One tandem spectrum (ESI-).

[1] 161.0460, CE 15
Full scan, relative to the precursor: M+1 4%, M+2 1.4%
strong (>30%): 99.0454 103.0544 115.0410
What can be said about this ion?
Neutral losses: CH2O2 to 115.0410. Composition C6H9O5-; not identified further. Retention 90 s.

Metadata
Mass spectrometer: Waters SYNAPT G2-S
